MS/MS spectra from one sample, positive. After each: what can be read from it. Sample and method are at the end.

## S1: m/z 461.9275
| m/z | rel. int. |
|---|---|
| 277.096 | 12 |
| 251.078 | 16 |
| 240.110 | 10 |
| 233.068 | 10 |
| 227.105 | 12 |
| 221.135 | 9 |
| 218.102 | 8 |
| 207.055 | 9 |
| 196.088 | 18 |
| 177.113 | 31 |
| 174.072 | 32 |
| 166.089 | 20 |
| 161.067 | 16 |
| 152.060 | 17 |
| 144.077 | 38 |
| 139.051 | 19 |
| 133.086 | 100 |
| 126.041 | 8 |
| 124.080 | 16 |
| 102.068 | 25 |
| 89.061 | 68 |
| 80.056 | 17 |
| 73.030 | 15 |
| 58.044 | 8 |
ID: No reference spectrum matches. No formula scored well. Observed at 248 s.

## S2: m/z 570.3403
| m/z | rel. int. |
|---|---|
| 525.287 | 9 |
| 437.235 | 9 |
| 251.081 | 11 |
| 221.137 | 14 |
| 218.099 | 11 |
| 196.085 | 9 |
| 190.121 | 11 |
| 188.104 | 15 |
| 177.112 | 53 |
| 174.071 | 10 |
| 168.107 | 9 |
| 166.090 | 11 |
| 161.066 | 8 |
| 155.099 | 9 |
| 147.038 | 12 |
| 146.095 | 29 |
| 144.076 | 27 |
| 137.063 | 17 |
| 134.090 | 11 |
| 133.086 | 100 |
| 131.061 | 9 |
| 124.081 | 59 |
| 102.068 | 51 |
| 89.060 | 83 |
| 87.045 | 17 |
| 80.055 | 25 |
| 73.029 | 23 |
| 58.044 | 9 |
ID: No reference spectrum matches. No formula scored well. Observed at 303 s.

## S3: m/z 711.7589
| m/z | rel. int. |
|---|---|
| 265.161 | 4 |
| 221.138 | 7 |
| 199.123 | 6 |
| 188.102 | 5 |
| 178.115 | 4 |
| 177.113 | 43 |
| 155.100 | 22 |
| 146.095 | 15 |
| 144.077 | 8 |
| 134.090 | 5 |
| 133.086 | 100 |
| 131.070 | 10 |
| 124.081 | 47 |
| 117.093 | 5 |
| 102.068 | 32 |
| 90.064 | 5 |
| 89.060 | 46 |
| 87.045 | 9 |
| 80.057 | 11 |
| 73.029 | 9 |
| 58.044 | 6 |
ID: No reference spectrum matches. No formula scored well. Small ions: 89.060 C4H9O2+, 87.045 C4H7O2+. Often a marker: 89.060 (polyethylene glycol unit); isomers are possible. Observed at 271 s.

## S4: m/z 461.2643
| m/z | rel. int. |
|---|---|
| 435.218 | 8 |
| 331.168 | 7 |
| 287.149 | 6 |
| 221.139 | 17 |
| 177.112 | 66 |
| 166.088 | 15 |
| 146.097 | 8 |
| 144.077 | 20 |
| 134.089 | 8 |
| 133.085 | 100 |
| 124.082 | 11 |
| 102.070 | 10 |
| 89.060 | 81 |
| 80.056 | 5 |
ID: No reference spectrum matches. No formula scored well. Small ions: 89.060 C4H9O2+. Often a marker: 89.060 (polyethylene glycol unit); isomers are possible. Observed at 225 s.

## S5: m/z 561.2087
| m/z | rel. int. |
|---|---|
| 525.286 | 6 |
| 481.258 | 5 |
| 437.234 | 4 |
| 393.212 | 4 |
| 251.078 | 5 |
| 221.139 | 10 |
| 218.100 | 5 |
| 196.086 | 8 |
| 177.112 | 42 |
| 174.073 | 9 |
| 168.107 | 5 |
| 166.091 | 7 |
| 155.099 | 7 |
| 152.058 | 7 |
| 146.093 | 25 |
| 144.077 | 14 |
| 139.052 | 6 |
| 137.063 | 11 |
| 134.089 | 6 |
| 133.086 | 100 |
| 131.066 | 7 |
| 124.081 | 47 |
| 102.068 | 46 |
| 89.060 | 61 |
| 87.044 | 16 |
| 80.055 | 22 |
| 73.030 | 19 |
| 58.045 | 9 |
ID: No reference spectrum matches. No formula scored well. Small ions: 87.044 C4H7O2+. Observed at 300 s.

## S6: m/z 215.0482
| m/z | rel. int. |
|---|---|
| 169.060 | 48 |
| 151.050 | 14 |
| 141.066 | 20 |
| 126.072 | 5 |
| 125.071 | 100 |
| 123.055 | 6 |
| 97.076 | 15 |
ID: Ion formula probably C8H11N2O3S+. Observed at 27 s.
Assigned peaks: 97.076: C5H9N2+ | 123.055: C6H7N2O+ (loss of C2H4O2S) | 125.071: C6H9N2O+ (loss of C2H2O2S) | 141.066: C6H9N2O2+ (loss of C2H2OS) | 151.050: C7H7N2O2+ (loss of CH4OS) | 169.060: C7H9N2O3+ (loss of CH2S)

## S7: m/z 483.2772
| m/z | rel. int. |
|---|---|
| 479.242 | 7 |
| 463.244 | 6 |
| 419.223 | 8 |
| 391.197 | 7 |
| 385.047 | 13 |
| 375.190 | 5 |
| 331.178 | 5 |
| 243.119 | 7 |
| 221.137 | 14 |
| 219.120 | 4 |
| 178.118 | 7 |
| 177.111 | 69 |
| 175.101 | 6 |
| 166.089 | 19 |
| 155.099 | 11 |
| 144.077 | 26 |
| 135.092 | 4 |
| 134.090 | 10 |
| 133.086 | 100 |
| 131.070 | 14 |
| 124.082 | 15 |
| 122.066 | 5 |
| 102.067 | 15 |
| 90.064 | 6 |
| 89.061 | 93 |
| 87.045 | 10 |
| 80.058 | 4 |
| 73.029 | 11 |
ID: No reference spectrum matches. No formula scored well. Small ions: 87.045 C4H7O2+, 73.029 C3H5O2+. Observed at 228 s.

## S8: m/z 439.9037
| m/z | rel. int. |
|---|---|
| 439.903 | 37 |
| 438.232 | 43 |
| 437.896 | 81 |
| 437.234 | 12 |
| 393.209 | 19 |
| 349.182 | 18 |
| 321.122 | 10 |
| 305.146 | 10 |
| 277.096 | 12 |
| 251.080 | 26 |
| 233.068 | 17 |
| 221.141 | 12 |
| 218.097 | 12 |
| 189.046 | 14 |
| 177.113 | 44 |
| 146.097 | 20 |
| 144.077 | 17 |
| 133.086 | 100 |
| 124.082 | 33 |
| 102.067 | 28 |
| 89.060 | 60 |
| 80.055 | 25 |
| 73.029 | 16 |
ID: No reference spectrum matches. No formula scored well. Small ions: 89.060 C4H9O2+. Often a marker: 89.060 (polyethylene glycol unit); isomers are possible. Observed at 245 s.

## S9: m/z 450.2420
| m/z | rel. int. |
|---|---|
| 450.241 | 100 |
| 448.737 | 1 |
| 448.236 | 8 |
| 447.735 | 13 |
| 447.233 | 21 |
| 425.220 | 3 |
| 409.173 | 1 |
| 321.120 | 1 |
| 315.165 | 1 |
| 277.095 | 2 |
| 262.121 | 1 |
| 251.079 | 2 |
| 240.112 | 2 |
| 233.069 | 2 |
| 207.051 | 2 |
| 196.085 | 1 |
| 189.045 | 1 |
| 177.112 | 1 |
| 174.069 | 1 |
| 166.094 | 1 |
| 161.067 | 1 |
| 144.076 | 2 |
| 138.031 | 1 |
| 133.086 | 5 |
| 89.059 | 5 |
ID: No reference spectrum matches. No formula scored well. Small ions: 89.059 C4H9O2+. Often a marker: 89.059 (polyethylene glycol unit); isomers are possible. Observed at 223 s.

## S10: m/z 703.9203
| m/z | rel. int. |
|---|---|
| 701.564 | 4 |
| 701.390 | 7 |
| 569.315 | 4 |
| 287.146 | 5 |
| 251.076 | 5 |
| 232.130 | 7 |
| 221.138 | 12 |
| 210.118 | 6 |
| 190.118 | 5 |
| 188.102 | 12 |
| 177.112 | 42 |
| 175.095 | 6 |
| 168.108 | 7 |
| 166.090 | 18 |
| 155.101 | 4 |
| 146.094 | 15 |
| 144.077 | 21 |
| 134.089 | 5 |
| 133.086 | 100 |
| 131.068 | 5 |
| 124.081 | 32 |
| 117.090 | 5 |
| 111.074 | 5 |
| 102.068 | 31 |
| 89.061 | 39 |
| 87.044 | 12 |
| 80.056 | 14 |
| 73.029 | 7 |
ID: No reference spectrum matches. No formula scored well. Small ions: 87.044 C4H7O2+. Observed at 300 s.

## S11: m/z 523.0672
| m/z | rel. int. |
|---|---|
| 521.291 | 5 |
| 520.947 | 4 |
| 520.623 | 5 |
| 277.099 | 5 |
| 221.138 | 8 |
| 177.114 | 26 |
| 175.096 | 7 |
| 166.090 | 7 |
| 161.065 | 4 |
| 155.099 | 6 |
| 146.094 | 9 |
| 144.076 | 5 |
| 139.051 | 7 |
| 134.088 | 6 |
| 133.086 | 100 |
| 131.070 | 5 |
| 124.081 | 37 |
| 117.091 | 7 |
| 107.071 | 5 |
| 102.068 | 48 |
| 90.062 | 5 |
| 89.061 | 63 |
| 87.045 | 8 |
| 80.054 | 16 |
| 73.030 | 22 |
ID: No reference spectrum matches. No formula scored well. Observed at 271 s.

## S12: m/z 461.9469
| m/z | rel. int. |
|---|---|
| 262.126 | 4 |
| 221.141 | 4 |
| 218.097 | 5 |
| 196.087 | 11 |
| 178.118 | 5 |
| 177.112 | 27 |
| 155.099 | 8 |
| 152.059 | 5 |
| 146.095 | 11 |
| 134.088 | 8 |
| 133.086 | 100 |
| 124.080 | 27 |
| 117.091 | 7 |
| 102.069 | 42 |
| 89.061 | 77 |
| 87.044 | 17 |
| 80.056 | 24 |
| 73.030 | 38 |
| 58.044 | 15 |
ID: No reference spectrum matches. No formula scored well. Small ions: 117.091 C6H13O2+, 87.044 C4H7O2+. Observed at 249 s.

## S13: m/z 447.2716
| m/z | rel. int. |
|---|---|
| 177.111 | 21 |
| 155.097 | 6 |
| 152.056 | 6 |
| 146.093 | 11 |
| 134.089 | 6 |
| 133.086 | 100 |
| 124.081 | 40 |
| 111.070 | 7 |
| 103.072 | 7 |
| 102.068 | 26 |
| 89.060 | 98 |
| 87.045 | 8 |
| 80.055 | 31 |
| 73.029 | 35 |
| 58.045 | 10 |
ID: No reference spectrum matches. No formula scored well. Small ions: 89.060 C4H9O2+. Often a marker: 89.060 (polyethylene glycol unit); isomers are possible. Observed at 248 s.

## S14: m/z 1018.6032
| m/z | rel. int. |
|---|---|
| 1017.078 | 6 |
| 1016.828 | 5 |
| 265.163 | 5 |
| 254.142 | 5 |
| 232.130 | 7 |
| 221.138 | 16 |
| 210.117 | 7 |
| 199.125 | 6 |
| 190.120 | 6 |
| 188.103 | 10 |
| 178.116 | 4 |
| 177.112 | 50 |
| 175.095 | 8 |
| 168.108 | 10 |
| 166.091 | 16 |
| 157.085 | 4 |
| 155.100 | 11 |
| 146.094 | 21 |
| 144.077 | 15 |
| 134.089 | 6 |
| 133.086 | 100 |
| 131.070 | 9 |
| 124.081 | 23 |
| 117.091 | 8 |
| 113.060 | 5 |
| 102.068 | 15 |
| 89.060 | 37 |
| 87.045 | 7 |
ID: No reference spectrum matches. No formula scored well. Small ions: 117.091 C6H13O2+, 89.060 C4H9O2+. Often a marker: 89.060 (polyethylene glycol unit); isomers are possible. Observed at 297 s.

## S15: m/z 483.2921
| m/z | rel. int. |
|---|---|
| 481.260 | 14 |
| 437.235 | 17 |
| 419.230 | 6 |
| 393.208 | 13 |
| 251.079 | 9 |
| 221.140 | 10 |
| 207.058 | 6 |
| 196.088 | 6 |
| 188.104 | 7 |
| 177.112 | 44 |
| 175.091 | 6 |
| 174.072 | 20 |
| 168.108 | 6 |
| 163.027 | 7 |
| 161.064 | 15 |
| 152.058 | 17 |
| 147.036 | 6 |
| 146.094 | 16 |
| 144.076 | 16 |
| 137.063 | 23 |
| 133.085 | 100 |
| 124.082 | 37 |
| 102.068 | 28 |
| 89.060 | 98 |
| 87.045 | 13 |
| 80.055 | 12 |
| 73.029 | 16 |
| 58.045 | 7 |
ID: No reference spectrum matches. No formula scored well. Small ions: 89.060 C4H9O2+, 73.029 C3H5O2+. Often a marker: 89.060 (polyethylene glycol unit); isomers are possible. Observed at 266 s.

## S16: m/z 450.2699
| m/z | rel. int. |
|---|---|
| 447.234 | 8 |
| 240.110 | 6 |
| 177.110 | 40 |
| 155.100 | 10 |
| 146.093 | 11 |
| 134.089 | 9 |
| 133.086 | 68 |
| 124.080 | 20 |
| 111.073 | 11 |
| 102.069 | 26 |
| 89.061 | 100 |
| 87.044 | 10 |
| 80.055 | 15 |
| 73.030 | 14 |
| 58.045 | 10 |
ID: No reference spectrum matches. No formula scored well. Small ions: 87.044 C4H7O2+. Observed at 225 s.

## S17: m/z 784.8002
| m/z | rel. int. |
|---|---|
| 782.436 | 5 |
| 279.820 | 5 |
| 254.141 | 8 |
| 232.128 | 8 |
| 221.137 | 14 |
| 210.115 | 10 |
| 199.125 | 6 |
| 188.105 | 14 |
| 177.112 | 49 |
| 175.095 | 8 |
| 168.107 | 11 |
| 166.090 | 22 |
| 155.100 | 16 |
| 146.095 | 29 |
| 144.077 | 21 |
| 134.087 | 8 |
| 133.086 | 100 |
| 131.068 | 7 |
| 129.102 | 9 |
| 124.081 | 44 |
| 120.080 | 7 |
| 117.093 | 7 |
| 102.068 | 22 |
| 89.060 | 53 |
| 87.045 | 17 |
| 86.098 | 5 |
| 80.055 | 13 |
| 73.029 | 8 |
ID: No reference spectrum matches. No formula scored well. Small ions: 89.060 C4H9O2+. Often a marker: 89.060 (polyethylene glycol unit); isomers are possible. Observed at 302 s.

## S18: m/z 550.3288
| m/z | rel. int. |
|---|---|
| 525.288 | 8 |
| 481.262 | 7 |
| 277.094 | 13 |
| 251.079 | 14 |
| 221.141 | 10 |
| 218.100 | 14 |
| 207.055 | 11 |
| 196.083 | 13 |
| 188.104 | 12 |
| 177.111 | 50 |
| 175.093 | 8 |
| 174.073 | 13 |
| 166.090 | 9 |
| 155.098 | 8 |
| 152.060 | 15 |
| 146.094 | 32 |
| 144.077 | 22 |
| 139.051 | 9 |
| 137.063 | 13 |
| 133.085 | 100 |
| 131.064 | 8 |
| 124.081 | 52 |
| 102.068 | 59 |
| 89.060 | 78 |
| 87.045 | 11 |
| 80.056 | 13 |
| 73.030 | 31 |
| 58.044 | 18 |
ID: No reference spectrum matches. No formula scored well. Small ions: 87.045 C4H7O2+. Observed at 303 s.

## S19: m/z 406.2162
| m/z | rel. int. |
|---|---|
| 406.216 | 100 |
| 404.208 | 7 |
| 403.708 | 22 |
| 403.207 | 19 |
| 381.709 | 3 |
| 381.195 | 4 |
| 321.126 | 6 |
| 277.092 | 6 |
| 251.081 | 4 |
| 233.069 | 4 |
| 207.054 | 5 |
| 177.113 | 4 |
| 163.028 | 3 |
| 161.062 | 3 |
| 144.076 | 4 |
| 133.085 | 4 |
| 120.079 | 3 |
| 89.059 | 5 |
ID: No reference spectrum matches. No formula scored well. Small ions: 89.059 C4H9O2+. Often a marker: 89.059 (polyethylene glycol unit); isomers are possible. Observed at 217 s.

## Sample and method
Source: Homo sapiens
MS platform: impact
Material: intestinal biopsy
Clinical group: inflammatory bowel disease
